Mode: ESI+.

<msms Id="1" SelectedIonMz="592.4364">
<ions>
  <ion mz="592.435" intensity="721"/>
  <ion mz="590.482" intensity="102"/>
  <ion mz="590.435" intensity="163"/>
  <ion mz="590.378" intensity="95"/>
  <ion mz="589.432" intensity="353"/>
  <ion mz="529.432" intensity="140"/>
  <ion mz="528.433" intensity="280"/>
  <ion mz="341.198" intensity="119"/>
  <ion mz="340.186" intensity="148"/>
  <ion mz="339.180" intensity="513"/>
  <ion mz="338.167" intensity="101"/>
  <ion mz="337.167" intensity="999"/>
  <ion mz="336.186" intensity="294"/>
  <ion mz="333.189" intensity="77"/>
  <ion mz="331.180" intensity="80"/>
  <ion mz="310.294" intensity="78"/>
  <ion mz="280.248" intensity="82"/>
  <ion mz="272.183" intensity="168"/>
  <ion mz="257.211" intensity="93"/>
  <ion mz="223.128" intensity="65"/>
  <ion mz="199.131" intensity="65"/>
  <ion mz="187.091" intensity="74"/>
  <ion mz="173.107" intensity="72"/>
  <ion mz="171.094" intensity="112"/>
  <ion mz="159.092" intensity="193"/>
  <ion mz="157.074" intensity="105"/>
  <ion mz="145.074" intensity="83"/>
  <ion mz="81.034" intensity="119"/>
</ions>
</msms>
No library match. No formula scored well. By mass alone: 173.107 C11H13N2+, 159.092 C10H11N2+, 81.034 C5H5O+. Often a marker: 159.092 (tryptophan immonium); isomers are possible. tR 561 s.

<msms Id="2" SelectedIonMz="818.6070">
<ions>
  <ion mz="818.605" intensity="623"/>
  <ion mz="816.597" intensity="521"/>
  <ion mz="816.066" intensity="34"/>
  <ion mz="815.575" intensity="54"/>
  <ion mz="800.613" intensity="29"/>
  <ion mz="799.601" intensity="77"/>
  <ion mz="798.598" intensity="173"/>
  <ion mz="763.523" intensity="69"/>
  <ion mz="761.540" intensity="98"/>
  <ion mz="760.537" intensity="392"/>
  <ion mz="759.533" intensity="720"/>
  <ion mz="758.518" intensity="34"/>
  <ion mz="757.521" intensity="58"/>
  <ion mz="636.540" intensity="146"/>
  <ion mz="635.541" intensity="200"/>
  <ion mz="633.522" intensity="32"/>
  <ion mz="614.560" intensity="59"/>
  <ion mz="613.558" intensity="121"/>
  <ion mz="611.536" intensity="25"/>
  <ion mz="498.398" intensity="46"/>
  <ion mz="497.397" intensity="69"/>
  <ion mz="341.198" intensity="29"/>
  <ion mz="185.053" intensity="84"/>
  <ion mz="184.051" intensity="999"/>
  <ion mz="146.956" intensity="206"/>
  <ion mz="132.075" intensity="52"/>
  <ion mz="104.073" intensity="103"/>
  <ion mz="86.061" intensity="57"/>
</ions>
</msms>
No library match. No formula scored well. Mass differences fit HF to 798.598, C3H9N to 759.533. tR 564 s.

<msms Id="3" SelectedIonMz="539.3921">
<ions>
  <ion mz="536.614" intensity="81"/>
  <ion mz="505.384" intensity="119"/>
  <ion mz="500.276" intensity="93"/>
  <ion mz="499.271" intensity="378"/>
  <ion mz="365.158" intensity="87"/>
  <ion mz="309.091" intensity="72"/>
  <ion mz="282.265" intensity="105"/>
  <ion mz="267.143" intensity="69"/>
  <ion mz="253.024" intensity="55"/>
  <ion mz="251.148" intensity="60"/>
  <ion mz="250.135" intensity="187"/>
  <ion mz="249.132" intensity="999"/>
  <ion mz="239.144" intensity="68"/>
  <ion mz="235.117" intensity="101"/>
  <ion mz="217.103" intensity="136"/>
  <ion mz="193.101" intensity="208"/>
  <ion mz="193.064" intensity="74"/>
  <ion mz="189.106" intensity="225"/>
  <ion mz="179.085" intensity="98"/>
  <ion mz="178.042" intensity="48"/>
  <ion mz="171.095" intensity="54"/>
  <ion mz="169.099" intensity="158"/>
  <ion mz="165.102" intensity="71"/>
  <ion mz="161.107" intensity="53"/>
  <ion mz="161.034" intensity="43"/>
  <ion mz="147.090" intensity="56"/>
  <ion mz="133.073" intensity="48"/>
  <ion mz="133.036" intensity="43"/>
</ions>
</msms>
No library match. No formula scored well. By mass alone: 165.102 C9H13N2O+, 161.107 C10H13N2+. tR 567 s.

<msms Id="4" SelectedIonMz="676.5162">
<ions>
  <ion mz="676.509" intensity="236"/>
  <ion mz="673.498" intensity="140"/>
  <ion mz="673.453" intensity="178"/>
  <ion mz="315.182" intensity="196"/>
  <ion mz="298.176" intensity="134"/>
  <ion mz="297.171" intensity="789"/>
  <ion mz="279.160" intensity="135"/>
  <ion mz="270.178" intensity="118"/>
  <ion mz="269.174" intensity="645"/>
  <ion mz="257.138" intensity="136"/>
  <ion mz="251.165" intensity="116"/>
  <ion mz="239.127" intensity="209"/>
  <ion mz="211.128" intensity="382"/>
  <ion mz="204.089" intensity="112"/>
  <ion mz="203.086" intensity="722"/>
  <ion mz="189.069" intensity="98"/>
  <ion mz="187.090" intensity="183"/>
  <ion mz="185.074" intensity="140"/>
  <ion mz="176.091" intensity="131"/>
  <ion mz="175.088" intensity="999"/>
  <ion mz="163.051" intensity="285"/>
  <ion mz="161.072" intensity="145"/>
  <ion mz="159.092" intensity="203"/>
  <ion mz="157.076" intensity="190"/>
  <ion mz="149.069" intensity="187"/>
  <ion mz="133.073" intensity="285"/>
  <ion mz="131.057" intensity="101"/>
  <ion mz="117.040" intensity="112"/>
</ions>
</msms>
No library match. No formula scored well. By mass alone: 159.092 C10H11N2+, 157.076 C10H9N2+. Often a marker: 159.092 (tryptophan immonium); isomers are possible. tR 570 s.

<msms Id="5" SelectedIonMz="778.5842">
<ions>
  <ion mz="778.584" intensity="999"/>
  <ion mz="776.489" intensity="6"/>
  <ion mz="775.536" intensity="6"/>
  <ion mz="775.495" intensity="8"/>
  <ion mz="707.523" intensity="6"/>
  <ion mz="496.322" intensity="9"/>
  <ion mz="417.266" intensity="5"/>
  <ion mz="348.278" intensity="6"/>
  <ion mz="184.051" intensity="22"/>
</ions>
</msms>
Tentative composition C43H81NNaO9+. This ion alone may not settle the call. tR 593 s.

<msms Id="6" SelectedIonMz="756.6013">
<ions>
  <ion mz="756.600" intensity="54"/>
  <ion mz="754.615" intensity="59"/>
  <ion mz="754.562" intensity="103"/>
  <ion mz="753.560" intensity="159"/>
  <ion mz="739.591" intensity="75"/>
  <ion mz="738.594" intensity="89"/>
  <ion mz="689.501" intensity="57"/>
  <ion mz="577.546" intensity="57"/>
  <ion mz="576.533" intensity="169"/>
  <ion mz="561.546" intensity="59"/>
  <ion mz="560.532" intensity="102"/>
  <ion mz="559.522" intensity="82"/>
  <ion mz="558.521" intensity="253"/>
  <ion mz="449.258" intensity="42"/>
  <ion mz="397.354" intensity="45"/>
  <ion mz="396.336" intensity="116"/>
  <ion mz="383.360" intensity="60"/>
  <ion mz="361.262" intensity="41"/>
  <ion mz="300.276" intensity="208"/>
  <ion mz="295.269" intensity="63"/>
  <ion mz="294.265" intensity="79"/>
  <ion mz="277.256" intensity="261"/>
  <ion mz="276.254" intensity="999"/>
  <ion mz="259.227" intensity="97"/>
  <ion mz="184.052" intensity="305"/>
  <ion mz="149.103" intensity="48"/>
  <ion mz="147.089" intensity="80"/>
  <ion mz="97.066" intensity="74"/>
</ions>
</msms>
Tentative composition C43H82NO9+. This scan alone may not settle the call. tR 595 s.

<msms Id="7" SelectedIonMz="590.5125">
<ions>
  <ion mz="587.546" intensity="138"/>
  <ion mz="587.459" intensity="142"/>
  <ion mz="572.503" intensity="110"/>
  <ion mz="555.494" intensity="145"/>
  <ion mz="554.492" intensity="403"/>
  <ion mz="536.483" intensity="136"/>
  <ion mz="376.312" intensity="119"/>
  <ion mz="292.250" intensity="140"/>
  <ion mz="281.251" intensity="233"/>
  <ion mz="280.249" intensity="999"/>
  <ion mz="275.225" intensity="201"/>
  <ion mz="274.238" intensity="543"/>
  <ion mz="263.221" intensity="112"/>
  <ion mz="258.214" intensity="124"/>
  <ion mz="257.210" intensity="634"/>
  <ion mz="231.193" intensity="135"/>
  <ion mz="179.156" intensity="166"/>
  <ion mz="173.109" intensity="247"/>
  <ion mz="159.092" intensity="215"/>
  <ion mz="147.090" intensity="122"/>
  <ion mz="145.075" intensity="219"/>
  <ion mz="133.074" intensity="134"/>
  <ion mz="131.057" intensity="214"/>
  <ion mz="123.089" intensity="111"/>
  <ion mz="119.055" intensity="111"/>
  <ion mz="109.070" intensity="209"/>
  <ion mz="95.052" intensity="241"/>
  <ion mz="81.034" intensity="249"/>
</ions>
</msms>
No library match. No formula scored well. By mass alone: 159.092 C10H11N2+, 81.034 C5H5O+. Often a marker: 159.092 (tryptophan immonium); isomers are possible. tR 602 s.

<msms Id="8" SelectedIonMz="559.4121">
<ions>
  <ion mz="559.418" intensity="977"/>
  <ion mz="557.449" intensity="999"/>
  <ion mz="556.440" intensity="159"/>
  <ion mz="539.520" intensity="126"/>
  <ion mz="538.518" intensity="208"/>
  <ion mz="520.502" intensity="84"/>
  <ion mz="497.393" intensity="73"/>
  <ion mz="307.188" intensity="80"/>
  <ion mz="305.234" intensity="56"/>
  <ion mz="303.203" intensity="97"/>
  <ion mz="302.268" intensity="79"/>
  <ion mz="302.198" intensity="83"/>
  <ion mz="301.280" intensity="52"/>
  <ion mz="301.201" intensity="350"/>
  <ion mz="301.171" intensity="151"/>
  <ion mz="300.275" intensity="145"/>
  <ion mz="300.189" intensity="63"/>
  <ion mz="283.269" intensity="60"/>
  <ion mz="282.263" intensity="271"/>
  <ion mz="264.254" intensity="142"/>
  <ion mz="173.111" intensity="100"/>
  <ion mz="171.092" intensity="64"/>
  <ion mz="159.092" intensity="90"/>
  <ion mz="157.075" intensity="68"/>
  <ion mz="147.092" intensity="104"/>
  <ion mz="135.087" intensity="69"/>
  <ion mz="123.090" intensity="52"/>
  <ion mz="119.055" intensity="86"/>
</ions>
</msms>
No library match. No formula scored well. By mass alone: 159.092 C10H11N2+. tR 608 s.

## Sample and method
Sample origin: Sarcophyton glaucum
MS platform: maXis
Run details: method: C18 reverse phase, ESI positive, maXis; latitude and longitude as deposited: 7.18 N, 134.36 E; material: soft coral crude extract; setting: Wonder Channel; extract: dichloromethane-methanol (1:1); strain: S. glaucum clade F
Dataset: Sarcophyton coral samples from Palau
Keywords: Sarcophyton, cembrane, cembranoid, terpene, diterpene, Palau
